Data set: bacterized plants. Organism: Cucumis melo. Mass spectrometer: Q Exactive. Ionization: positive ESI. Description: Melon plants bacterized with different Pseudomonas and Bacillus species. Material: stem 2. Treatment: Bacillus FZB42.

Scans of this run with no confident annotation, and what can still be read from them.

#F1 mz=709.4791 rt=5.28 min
> 30 %: 134.9819 [CH5NaO4P+] / 597.4866 | 10–30 %: 81.0702 [C6H9+] / 93.0700 [C7H9+] / 95.0857 [C7H11+] / 575.5048 [C37H67O4+ loss of CH4NaO4P] / 709.4783 [C38H71NaO8P+ precursor] | ≤ 10 %: 79.0548 [C6H7+] / 83.0856 [C6H11+] / 91.0544 [C7H7+] / 105.0699 [C8H9+] / 107.0855 [C8H11+] / 109.1015 [C8H13+] / 119.0858 [C9H11+] / 121.1013 [C9H13+] / 123.1170 [C9H15+] / 135.1170 [C10H15+] / 147.1167 [C11H15+]
Interpretation: Likely formula C38H71O8P ([M+Na]+, ion C38H71NaO8P+). Class: Glycerophospholipids.
Possible structures for C38H71O8P [M+Na]+ (probability): CCCCCC=CCC=CCCCCCCCC(=O)OC(COC(=O)CCCCCCCCCCCCCCC)COP(=O)(O)OC 0.30 | CCCCCC=CCC=CCCCCCCCC(=O)OCC(COP(=O)(O)OC)OC(=O)CCCCCCCCCCCCCCC (in silico) 0.05 | CCCCCCC=CCC=CCCCCCCCC(=O)OC(COC(=O)CCCCCCCCCCCCCC)COP(=O)(O)OC 0.04 | CCCCCC=CCC=CCCCCCCCCCC(=O)OC(COC(=O)CCCCCCCCCCCCC)COP(=O)(O)OC 0.03 | other 0.58

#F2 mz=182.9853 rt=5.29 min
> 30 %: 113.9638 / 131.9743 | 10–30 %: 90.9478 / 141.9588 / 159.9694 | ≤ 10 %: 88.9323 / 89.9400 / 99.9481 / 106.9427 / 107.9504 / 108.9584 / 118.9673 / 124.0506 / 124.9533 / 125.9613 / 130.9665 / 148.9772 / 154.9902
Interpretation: Reads as iron adduct ion (FeC5H7N2O2+).

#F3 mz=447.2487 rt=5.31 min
> 30 %: 447.2486 [C20H41NaO7P+ precursor] | 10–30 %: 134.9818 [CH5NaO4P+] / 313.2736 [C19H37O3+ loss of CH4NaO4P] | ≤ 10 %: 81.0700 [C6H9+] / 85.1012 [C6H13+] / 93.0703 / 95.0856 [C7H11+] / 97.1017 / 109.1014 [C8H13+] / 112.9999 / 173.1336 / 209.0180 [C4H11NaO6P+] / 335.2589 / 353.2668 [C19H38NaO4+ loss of CH3O3P] / 361.0131 / 415.2212 [C19H37NaO6P+ loss of CH4O] / 429.2382 [C20H39NaO6P+ loss of H2O] / 442.8984
Interpretation: Tentatively CCCCCCCCCCCCCCCC(=O)OCC(O)COP(=O)(O)OC or a related isomer (C20H41O7P, [M+Na]+). Class: Glycerophospholipids.
Possible structures for C20H41O7P [M+Na]+ (probability): CCCCCCCCCCCCCCCC(=O)OCC(O)COP(=O)(O)OC 0.63 | CCCCCCCCCCCCCCCC(=O)OC(CO)COP(=O)(O)OC (in silico) 0.04 | other 0.33

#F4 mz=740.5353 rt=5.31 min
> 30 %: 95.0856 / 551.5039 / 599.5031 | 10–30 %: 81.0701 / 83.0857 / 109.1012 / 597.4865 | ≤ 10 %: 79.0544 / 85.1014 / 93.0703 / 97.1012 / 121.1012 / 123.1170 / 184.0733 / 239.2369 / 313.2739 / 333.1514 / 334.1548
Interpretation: Fragments with one fitting formula: 123.1170 C9H15+, 121.1012 C9H13+, 109.1012 C8H13+, 97.1012 C7H13+, 95.0856 C7H11+, 93.0703 C7H9+, 85.1014 C6H13+, 83.0857 C6H11+, 81.0701 C6H9+, 79.0544 C6H7+.

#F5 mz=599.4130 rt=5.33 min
> 30 %: 165.0912 [C10H13O2+] / 203.1433 [C14H19O+] / 221.1539 [C14H21O2+] / 599.4092 [C40H55O4+ precursor] | 10–30 %: 81.0702 [C6H9+] / 93.0700 [C7H9+] / 95.0855 [C7H11+] / 105.0700 [C8H9+] / 107.0856 [C8H11+] / 119.0856 [C9H11+] / 121.1012 [C9H13+] / 133.1011 [C10H13+] / 145.1011 [C11H13+] / 147.0806 [C10H11O+] / 157.1017 [C12H13+] / 171.1172 [C13H15+] / 247.1697 [C16H23O2+] / 287.2013 [C19H27O2+]
Interpretation: Ion formula probably C40H55O4+.

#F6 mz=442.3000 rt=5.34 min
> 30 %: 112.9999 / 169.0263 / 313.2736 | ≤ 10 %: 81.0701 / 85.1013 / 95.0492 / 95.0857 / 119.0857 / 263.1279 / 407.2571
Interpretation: Fragments with one fitting formula: 95.0492 C6H7O+, 81.0701 C6H9+.

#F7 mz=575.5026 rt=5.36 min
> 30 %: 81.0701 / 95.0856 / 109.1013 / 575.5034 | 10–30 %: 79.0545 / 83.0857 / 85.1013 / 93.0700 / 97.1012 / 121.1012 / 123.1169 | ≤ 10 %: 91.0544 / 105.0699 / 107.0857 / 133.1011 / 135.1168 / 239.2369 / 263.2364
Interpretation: Ranked ion formulas (unconfirmed): C37H67O4+ (100% of fragment height). Assuming C37H67O4+: fragment formulas: 263.2364 C18H31O+, 239.2369 C16H31O+, 135.1168 C10H15+, 133.1011 C10H13+, 123.1169 C9H15+, 121.1012 C9H13+, 109.1013 C8H13+, 107.0857 C8H11+, 105.0699 C8H9+, 97.1012 C7H13+, 95.0856 C7H11+, 93.0700 C7H9+, 91.0544 C7H7+, 85.1013 C6H13+, 83.0857 C6H11+, 81.0701 C6H9+, 79.0545 C6H7+.

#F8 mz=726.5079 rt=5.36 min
> 30 %: 81.0701 [C6H9+] / 597.4882 | 10–30 %: 79.0545 [C6H7+] / 93.0700 [C7H9+] / 95.0856 [C7H11+] / 107.0856 [C8H11+] / 109.1013 [C8H13+] / 121.1012 [C9H13+] | ≤ 10 %: 91.0543 [C7H7+] / 105.0700 [C8H9+] / 119.0856 [C9H11+] / 123.1168 [C9H15+] / 133.1012 [C10H13+] / 135.1169 [C10H15+] / 147.1170 [C11H15+] / 149.1325 [C11H17+] / 161.1328 [C12H17+] / 169.0262 [C4H10O5P+]
Interpretation: Tentatively CCC=CCC=CCC=CCCCCCCCC(=O)OC(COC(=O)CCCCCCCC=CCC=CCCCCC)COP(=O)(O)OC or a related isomer (C40H69O8P, [M+NH4]+).
Possible structures for C40H69O8P [M+NH4]+ (probability): CCC=CCC=CCC=CCCCCCCCC(=O)OC(COC(=O)CCCCCCCC=CCC=CCCCCC)COP(=O)(O)OC 0.66 | CCC=CCC=CCC=CCCCCCCCCCC(=O)OC(COC(=O)CCCCCCCC=CCC=CCCC)COP(=O)(O)OC 0.04 | other 0.30

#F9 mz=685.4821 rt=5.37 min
> 30 %: 81.0701 [C6H9+] / 95.0856 [C7H11+] / 573.4878 [C37H65O4+ loss of CH5O4P] | 10–30 %: 79.0546 [C6H7+] / 83.0858 [C6H11+] / 85.1014 [C6H13+] / 93.0700 [C7H9+] / 107.0855 [C8H11+] / 109.1013 [C8H13+] / 121.1011 [C9H13+] / 135.1168 [C10H15+] / 169.0261 [C4H10O5P+] / 261.2214 [C18H29O+] / 313.2727 [C19H37O3+] / 317.2471 [C21H33O2+] | ≤ 10 %: 112.9999 [CH6O4P+] / 123.1170 [C9H15+] / 133.1011 [C10H13+]
Interpretation: Tentatively CCC=CCC=CCC=CCCCCCCCC(=O)OC(COC(=O)CCCCCCCCCCCCCCC)COP(=O)(O)OC or a related isomer (C38H69O8P, [M+H]+). Class: Glycerophospholipids.
Possible structures for C38H69O8P [M+H]+ (probability): CCC=CCC=CCC=CCCCCCCCC(=O)OC(COC(=O)CCCCCCCCCCCCCCC)COP(=O)(O)OC 0.56 | CCC=CCC=CCC=CCCCCCCCC(=O)OCC(COP(=O)(O)OC)OC(=O)CCCCCCCCCCCCCCC (in silico) 0.05 | other 0.39

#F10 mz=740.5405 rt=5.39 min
> 30 %: 95.0856 [C7H11+] / 551.5035 [C35H67O4+ loss of C3H12NO6P] / 599.5043 | 10–30 %: 81.0701 [C6H9+] / 83.0857 [C6H11+] / 85.1014 [C6H13+] / 93.0699 [C7H9+] / 109.1014 [C8H13+] / 184.0734 [C5H15NO4P+] / 227.1283 [C12H19O4+] / 335.2580 [C21H35O3+] / 597.4857 [C32H70O7P+ loss of C6H9NO3] | ≤ 10 %: 97.1011 [C7H13+] / 121.1012 [C9H13+] / 123.1170 [C9H15+] / 163.1122 [C11H15O+] / 239.2371 [C16H31O+] / 283.1538 [C15H23O5+]
Interpretation: Ion formula probably C38H79NO10P+. A better scan would help confirm this.

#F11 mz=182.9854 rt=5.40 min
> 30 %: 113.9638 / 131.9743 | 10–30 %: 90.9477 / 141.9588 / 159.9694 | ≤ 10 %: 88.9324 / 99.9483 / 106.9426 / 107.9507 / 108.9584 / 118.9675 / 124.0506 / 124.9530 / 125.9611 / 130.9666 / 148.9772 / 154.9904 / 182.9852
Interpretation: Likely inorganic or metal-containing ion.

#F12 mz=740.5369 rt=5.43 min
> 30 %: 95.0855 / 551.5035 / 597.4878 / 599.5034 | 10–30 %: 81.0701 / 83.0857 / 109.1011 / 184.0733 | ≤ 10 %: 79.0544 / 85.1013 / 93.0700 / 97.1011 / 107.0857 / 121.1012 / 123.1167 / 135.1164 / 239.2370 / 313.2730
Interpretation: Fragments with one fitting formula: 135.1164 C10H15+, 123.1167 C9H15+, 121.1012 C9H13+, 109.1011 C8H13+, 107.0857 C8H11+, 97.1011 C7H13+, 95.0855 C7H11+, 93.0700 C7H9+, 85.1013 C6H13+, 83.0857 C6H11+, 81.0701 C6H9+, 79.0544 C6H7+. Ranked ion formulas (unconfirmed): C47H70N3O4+ (98% of fragment height).

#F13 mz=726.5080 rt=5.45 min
> 30 %: 81.0701 [C6H9+] / 95.0856 [C7H11+] / 597.4883 | 10–30 %: 79.0545 [C6H7+] / 93.0700 [C7H9+] / 107.0856 [C8H11+] / 109.1013 [C8H13+] / 121.1013 [C9H13+] / 135.1169 [C10H15+] | ≤ 10 %: 83.0857 [C6H11+] / 91.0543 [C7H7+] / 105.0699 [C8H9+] / 119.0856 [C9H11+] / 123.1170 [C9H15+] / 133.1012 [C10H13+] / 147.1170 [C11H15+] / 149.1325 [C11H17+] / 169.0262 [C4H10O5P+]
Interpretation: Tentatively CCC=CCC=CCC=CCCCCCCCC(=O)OC(COC(=O)CCCCCCCC=CCC=CCCCCC)COP(=O)(O)OC or a related isomer (C40H69O8P, [M+NH4]+). Class: Glycerophospholipids.
Possible structures for C40H69O8P [M+NH4]+ (probability): CCC=CCC=CCC=CCCCCCCCC(=O)OC(COC(=O)CCCCCCCC=CCC=CCCCCC)COP(=O)(O)OC 0.66 | CCC=CCC=CCC=CCCCCCCCCCC(=O)OC(COC(=O)CCCCCCCC=CCC=CCCC)COP(=O)(O)OC 0.04 | other 0.30

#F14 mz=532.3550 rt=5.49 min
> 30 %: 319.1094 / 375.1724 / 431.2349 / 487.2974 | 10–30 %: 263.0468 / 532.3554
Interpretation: Losses from the precursor: C2H7N to 487.2974. Ranked ion formulas (unconfirmed): C31H51NO4P+ (100% of fragment height).

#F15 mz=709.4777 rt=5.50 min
> 30 %: 134.9818 [CH5NaO4P+] / 597.4863 | 10–30 %: 81.0701 [C6H9+] / 95.0856 [C7H11+] / 109.1012 [C8H13+] / 575.5042 / 709.4753 [C38H71NaO8P+ precursor] | ≤ 10 %: 79.0545 [C6H7+] / 83.0858 [C6H11+] / 93.0700 [C7H9+] / 105.0701 [C8H9+] / 107.0858 [C8H11+] / 121.1014 [C9H13+] / 123.1168 [C9H15+] / 133.1012 [C10H13+] / 135.1167 [C10H15+] / 147.1167 [C11H15+] / 169.0255
Interpretation: Likely formula C38H71O8P ([M+Na]+, ion C38H71NaO8P+).
Possible structures for C38H71O8P [M+Na]+ (probability): CCCCCC=CCC=CCCCCCCCC(=O)OC(COC(=O)CCCCCCCCCCCCCCC)COP(=O)(O)OC 0.30 | CCCCCC=CCC=CCCCCCCCC(=O)OCC(COP(=O)(O)OC)OC(=O)CCCCCCCCCCCCCCC (in silico) 0.05 | CCCCCCC=CCC=CCCCCCCCC(=O)OC(COC(=O)CCCCCCCCCCCCCC)COP(=O)(O)OC 0.04 | CCCCCC=CCC=CCCCCCCCCCC(=O)OC(COC(=O)CCCCCCCCCCCCC)COP(=O)(O)OC 0.03 | other 0.58
